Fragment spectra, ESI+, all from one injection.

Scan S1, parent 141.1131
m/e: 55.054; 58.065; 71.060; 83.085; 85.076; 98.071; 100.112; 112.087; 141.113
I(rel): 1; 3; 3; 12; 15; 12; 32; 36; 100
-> Likely Methenamine, C1N2CN3CN1CN(C2)C3 (C6H12N4, [M+H]+). Likely class: Diazinanes. It comes off at 12.5 min.
Assigned peaks: m/z 58.065 C3H8N+ (loss of C3H5N3); m/z 71.060 C3H7N2+ (loss of C3H6N2); m/z 85.076 C4H9N2+ (loss of C2H4N2); m/z 98.071 C4H8N3+ (loss of C2H5N); m/z 112.087 C5H10N3+ (loss of CH3N); m/z 141.113 C6H13N4+ (precursor)
Possible structures for C6H12N4 [M+H]+ (probability): Methenamine, C1N2CN3CN1CN(C2)C3 (0.87); something else (0.13)

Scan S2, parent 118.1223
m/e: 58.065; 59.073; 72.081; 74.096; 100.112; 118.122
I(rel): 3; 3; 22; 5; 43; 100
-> Likely N,N-Diethylethanolamine, CCN(CC)CCO (C6H15NO, [M+H]+). Likely class: Organonitrogen compounds. It comes off at 12.8 min.
Assigned peaks: m/z 58.065 C3H8N+ (loss of C3H8O); m/z 72.081 C4H10N+ (loss of C2H6O); m/z 74.096 C4H12N+ (loss of C2H4O); m/z 100.112 C6H14N+ (loss of H2O); m/z 118.122 C6H16NO+ (precursor)
Possible structures for C6H15NO [M+H]+ (probability): N,N-Diethylethanolamine, CCN(CC)CCO (0.90); something else (0.10)

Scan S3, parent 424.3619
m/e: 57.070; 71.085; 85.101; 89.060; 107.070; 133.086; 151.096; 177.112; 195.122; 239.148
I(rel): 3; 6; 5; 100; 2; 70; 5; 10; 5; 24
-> Likely Laureth-5, CCCCCCCCCCCCOCCOCCOCCOCCOCCO or a close isomer (C22H46O6, [M+NH4]+). Likely class: Organooxygen compounds. It comes off at 12.9 min.
Assigned peaks: m/z 71.085 C5H11+; m/z 85.101 C6H13+; m/z 151.096 C6H15O4+; m/z 195.122 C8H19O5+; m/z 239.148 C10H23O6+
Possible structures for C22H46O6 [M+NH4]+ (probability): Laureth-5, CCCCCCCCCCCCOCCOCCOCCOCCOCCO (0.48); CCCCCCCCCCC(C)OCCOCCOCCOCCOCCO (0.17); CCCCCCCCCC(CC)OCCOCCOCCOCCOCCO (0.09); CCCCCCCC(CCCC)OCCOCCOCCOCCOCCO (0.04); something else (0.22)

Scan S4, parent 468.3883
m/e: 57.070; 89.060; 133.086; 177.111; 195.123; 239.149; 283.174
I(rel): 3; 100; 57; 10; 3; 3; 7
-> C24H54NO7+; most likely C24H50O7 as [M+NH4]+. No structure assigned. It comes off at 12.9 min.
Assigned peaks: m/z 283.174 C12H27O7+
Possible structures for C24H50O7 [M+NH4]+ (probability): Hexaethylene glycol monododecyl ether, CCCCCCCCCCCCOCCOCCOCCOCCOCCOCCO (0.38); CCCCCCCCCCC(C)OCCOCCOCCOCCOCCOCCO (in silico) (0.05); something else (0.57)

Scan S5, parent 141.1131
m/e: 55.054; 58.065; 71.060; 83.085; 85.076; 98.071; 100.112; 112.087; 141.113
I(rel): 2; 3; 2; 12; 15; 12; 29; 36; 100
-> Likely Methenamine, C1N2CN3CN1CN(C2)C3 (C6H12N4, [M+H]+). Likely class: Diazinanes. It comes off at 12.9 min.
Assigned peaks: m/z 55.054 C4H7+ (loss of C2H6N4); m/z 58.065 C3H8N+ (loss of C3H5N3); m/z 71.060 C3H7N2+ (loss of C3H6N2); m/z 85.076 C4H9N2+ (loss of C2H4N2); m/z 98.071 C4H8N3+ (loss of C2H5N); m/z 112.087 C5H10N3+ (loss of CH3N); m/z 141.113 C6H13N4+ (precursor)
Possible structures for C6H12N4 [M+H]+ (probability): Methenamine, C1N2CN3CN1CN(C2)C3 (0.87); something else (0.13)

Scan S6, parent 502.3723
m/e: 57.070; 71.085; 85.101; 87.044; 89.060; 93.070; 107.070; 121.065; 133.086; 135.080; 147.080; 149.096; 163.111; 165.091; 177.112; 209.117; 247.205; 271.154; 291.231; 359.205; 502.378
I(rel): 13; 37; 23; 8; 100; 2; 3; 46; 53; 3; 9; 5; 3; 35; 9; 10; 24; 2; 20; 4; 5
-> [M+NH4]+ of C27H48O7; a weak lead is CCCCCCCCCc1ccc(OCCOCCOCCOCCOCCOCCO)cc1 or something close to it. Likely class: Benzene and substituted derivatives. It comes off at 13.2 min.
Assigned peaks: m/z 57.070 C4H9+; m/z 71.085 C5H11+; m/z 85.101 C6H13+; m/z 87.044 C4H7O2+; m/z 121.065 C8H9O+; m/z 147.080 C10H11O+; m/z 149.096 C10H13O+; m/z 165.091 C10H13O2+; m/z 209.117 C12H17O3+; m/z 247.205 C17H27O+; m/z 502.378 C27H52NO7+ (precursor)
Possible structures for C27H48O7 [M+NH4]+ (probability): CCCCCCC(C)(C)c1ccc(OCCOCCOCCOCCOCCOCCO)cc1 (0.21); CCCCCCCCCc1ccc(OCCOCCOCCOCCOCCOCCO)cc1 (0.14); something else (0.65)

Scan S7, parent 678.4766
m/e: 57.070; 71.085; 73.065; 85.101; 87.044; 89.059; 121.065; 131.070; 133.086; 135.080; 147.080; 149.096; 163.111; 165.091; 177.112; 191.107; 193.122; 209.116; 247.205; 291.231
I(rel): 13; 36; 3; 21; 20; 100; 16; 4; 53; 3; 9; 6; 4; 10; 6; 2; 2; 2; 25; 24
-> [M+NH4]+ of C35H64O11; a weak lead is CC(C)CCCCCCc1ccc(OCCOCCOCCOCCOCCOCCOCCOCCOCCOCCO)cc1 or something close to it. Likely class: Phenol ethers. It comes off at 13.2 min.
Assigned peaks: m/z 57.070 C4H9+; m/z 71.085 C5H11+; m/z 85.101 C6H13+; m/z 87.044 C4H7O2+; m/z 89.059 C4H9O2+; m/z 121.065 C8H9O+; m/z 131.070 C6H11O3+; m/z 133.086 C6H13O3+; m/z 147.080 C10H11O+; m/z 149.096 C10H13O+; m/z 163.111 C11H15O+; m/z 165.091 C10H13O2+; m/z 177.112 C8H17O4+; m/z 247.205 C17H27O+; m/z 291.231 C19H31O2+
Possible structures for C35H64O11 [M+NH4]+ (probability): CCCCCCCCCc1ccc(OCCOCCOCCOCCOCCOCCOCCOCCOCCOCCO)cc1 (0.29); CCCCCCC(C)(C)c1ccc(OCCOCCOCCOCCOCCOCCOCCOCCOCCOCCO)cc1 (0.14); CC(C)C(C)CC(C)(C)c1ccc(OCCOCCOCCOCCOCCOCCOCCOCCOCCOCCO)cc1 (0.06); CC(C)CCCCCCc1ccc(OCCOCCOCCOCCOCCOCCOCCOCCOCCOCCO)cc1 (0.03); something else (0.48)

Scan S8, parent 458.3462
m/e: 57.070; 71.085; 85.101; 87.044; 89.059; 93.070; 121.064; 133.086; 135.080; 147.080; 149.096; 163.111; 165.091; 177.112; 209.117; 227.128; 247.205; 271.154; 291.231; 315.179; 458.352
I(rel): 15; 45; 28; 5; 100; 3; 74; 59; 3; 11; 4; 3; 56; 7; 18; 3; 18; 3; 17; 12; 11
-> [M+NH4]+ of C25H44O6; a weak lead is CCCCCCCCCc1ccc(OCCOCCOCCOCCOCCO)cc1 or something close to it. It comes off at 13.2 min.
Assigned peaks: m/z 57.070 C4H9+; m/z 71.085 C5H11+; m/z 85.101 C6H13+; m/z 87.044 C4H7O2+; m/z 121.064 C8H9O+; m/z 147.080 C10H11O+; m/z 165.091 C10H13O2+; m/z 209.117 C12H17O3+; m/z 247.205 C17H27O+; m/z 315.179 C16H27O6+; m/z 458.352 C25H48NO6+ (precursor)
Possible structures for C25H44O6 [M+NH4]+ (probability): CCCCCCCCCc1ccc(OCCOCCOCCOCCOCCO)cc1 (0.17); CCCCCCC(C)(C)c1ccc(OCCOCCOCCOCCOCCO)cc1 (0.13); something else (0.70)

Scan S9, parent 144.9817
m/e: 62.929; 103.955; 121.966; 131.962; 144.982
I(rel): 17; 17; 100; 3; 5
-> Likely inorganic or metal-containing ion. It comes off at 13.2 min.

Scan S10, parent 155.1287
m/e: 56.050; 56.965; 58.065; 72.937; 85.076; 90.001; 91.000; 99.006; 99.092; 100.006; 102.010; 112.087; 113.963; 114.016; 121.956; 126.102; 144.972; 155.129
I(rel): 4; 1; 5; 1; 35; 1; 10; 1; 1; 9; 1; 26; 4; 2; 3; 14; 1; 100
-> [M+H]+ of C7H14N4; a weak lead is 1,3,6,8-tetrazatricyclo[4.3.1.13,8]undecane, C1CN2CN3CN1CN(C2)C3 or something close to it. It comes off at 13.2 min.
Assigned peaks: m/z 56.050 C3H6N+ (loss of C4H9N3); m/z 58.065 C3H8N+ (loss of C4H7N3); m/z 85.076 C4H9N2+ (loss of C3H6N2); m/z 112.087 C5H10N3+ (loss of C2H5N); m/z 126.102 C6H12N3+ (loss of CH3N); m/z 155.129 C7H15N4+ (precursor)
Possible structures for C7H14N4 [M+H]+ (probability): 1,3,6,8-tetrazatricyclo[4.3.1.13,8]undecane, C1CN2CN3CN1CN(C2)C3 (0.41); 2-methyl-1,3,5,7-tetrazatricyclo[3.3.1.13,7]decane, CC1N2CN3CN(C2)CN1C3 (0.11); something else (0.48)

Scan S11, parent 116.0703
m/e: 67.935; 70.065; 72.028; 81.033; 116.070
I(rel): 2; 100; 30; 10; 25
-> Likely Proline, O=C(O)C1CCCN1 (C5H9NO2, [M+H]+). Likely class: Carboxylic acids and derivatives. It comes off at 13.2 min.
Assigned peaks: m/z 70.065 C4H8N+ pyrrolinium (proline/pyrrolidine immonium); m/z 81.033 C5H5O+ (loss of H2O + NH3); m/z 116.070 C5H10NO2+ (precursor)
Possible structures for C5H9NO2 [M+H]+ (probability): Proline, O=C(O)C1CCCN1 (0.88); something else (0.12)

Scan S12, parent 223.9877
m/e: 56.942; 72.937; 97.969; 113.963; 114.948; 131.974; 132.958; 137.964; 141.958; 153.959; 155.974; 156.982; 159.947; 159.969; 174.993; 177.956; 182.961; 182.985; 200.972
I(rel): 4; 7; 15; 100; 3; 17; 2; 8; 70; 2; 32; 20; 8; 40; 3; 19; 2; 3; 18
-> Likely inorganic or metal-containing ion. It comes off at 13.2 min.

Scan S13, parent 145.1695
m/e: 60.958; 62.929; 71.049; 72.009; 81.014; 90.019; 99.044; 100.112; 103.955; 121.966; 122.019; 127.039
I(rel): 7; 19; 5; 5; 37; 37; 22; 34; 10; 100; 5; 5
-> Ion formula probably C8H21N2+. Much of the strong signal is not assigned to this ion. It comes off at 13.2 min.

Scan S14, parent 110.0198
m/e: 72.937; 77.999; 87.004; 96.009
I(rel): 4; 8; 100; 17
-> Reads as magnesium adduct ion (MgC2H4N3O+). It comes off at 13.2 min.

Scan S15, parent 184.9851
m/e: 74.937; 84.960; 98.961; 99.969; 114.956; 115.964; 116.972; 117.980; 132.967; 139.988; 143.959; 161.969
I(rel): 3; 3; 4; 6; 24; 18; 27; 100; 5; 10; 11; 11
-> Likely inorganic or metal-containing ion. It comes off at 13.2 min.

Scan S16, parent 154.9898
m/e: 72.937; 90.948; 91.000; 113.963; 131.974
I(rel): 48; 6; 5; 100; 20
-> Likely inorganic or metal-containing ion. It comes off at 13.2 min.

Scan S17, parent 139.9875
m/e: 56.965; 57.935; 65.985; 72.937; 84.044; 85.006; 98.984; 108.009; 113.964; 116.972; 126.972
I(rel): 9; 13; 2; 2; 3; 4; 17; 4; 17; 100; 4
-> Likely inorganic or metal-containing ion. It comes off at 13.3 min.

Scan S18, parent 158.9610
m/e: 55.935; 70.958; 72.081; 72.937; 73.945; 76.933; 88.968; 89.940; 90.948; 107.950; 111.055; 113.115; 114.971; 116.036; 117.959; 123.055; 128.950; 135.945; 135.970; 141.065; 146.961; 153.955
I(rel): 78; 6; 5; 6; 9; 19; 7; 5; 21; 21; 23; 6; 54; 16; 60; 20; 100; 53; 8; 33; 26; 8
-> Likely inorganic or metal-containing ion. It comes off at 13.3 min.

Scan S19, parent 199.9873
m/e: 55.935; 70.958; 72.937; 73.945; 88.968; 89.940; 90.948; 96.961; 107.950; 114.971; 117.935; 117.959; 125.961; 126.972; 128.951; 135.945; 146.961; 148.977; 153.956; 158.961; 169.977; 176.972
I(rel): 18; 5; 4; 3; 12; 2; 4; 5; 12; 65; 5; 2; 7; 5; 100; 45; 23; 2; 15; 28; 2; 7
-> Likely inorganic or metal-containing ion. It comes off at 13.3 min.

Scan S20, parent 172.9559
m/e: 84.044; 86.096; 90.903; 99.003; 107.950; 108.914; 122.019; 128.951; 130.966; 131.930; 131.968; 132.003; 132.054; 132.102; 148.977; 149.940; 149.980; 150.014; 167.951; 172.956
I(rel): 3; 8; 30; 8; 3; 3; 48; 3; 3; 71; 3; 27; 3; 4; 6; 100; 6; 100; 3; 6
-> Reads as iron adduct ion (FeC4H6N2Cl+). A better scan would help confirm this. It comes off at 13.3 min.

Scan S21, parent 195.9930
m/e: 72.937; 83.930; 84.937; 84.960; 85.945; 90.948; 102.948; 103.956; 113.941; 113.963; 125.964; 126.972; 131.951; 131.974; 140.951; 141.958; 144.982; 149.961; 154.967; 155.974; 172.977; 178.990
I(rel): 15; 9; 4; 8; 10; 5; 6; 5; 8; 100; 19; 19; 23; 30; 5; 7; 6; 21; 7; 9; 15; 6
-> Likely inorganic or metal-containing ion. It comes off at 13.3 min.

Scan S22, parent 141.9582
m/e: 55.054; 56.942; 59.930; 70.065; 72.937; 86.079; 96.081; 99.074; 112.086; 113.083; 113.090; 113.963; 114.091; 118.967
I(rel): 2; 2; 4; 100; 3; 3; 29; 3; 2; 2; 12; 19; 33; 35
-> Likely inorganic or metal-containing ion. A better scan would help confirm this. It comes off at 13.4 min.

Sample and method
Sample origin: Nicotiana benthamiana
Acquired on: Q Exactive
Preparation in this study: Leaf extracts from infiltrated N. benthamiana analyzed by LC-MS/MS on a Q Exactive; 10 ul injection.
Run details: material: leaf; genotype: expressing PmOMT4; treatment: no labeled substrate
Data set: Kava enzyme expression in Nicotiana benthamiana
